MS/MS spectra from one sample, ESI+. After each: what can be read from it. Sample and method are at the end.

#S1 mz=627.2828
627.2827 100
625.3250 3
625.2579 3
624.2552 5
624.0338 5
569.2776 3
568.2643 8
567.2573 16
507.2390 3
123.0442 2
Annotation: Tentative composition C35H39N4O7+. This scan alone may not settle the call. It comes off at 361 s.

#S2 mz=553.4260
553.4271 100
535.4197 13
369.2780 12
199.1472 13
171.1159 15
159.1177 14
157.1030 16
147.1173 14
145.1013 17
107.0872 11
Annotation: Tentative composition C36H57O4+. It comes off at 369 s.
Fragment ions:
  107.0872: C8H11+
  145.1013: C11H13+
  147.1173: C11H15+
  157.1030: C12H13+
  159.1177: C12H15+
  535.4197: C36H55O3+
  553.4271: precursor

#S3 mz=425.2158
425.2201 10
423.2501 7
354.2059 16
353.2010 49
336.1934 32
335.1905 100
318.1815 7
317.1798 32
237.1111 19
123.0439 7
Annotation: Tentative composition C20H34NaO8+. This spectrum alone may not be enough to confirm it. Some main peaks are unassigned, so the spectrum may be mixed. It comes off at 389 s.

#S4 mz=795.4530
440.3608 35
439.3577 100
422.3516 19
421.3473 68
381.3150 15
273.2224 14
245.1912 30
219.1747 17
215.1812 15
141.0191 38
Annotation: Likely formula C42H66O14 ([M+H]+, ion C42H67O14+). It comes off at 338 s.
Fragment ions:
  141.0191: C6H5O4+
  215.1812: C16H23+
  219.1747: C15H23O+
  245.1912: C17H25O+
  273.2224: C19H29O+
  421.3473: C30H45O+
  439.3577: C30H47O2+
Possible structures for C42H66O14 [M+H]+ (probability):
  CC1(C)CC(=O)C2(C)CCC3(C)C(=CCC4C5(C)CCC(OC6OC(C(=O)O)C(O)C(O)C6OC6OC(CO)C(O)C(O)C6O)C(C)(CO)C5CCC43C)C2C1 0.11
  none of these 0.89

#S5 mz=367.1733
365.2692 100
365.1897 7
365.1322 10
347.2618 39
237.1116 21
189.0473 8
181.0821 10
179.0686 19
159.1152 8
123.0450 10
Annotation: Tentative composition C17H28NaO7+. This spectrum alone may not be enough to confirm it. Some main peaks are unassigned, so the spectrum may be mixed. It comes off at 401 s.

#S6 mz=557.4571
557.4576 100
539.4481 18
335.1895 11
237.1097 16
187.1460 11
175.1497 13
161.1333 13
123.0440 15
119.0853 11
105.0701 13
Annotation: Tentative composition C36H61O4+. It comes off at 392 s.

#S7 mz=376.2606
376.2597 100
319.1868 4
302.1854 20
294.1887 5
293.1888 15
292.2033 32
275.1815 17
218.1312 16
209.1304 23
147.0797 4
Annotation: [M+H]+ of C21H33N3O3; best candidate, uncertain: CC(C)(C)C(=O)Nc1cc(NC(=O)C(C)(C)C)cc(NC(=O)C(C)(C)C)c1. It comes off at 335 s.
Fragment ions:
  147.0797: C8H9N3+•
  209.1304: C11H17N2O2+
  292.2033: C16H26N3O2+
  293.1888: C16H25N2O3+
  294.1887: C20H24NO+
  376.2597: precursor
Possible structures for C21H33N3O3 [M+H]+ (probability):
  CC(C)(C)C(=O)Nc1cc(NC(=O)C(C)(C)C)cc(NC(=O)C(C)(C)C)c1 0.68
  none of these 0.32

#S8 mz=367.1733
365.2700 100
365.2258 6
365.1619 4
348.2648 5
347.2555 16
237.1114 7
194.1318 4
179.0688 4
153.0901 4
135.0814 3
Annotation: Tentative composition C17H28NaO7+. This spectrum alone may not be enough to confirm it. Some main peaks are unassigned, so the spectrum may be mixed. It comes off at 397 s.

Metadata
Organism: Ceratotherium simum simum
Mass spectrometer: maXis
Study design: Untargeted metabolomics of fecal extracts from southern white rhinoceros sampled as numbered animals and wells.
Method: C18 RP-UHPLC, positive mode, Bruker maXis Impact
Material: feces
Extract: methanol
Data set: SD Zoo - TheWilds - Maxis
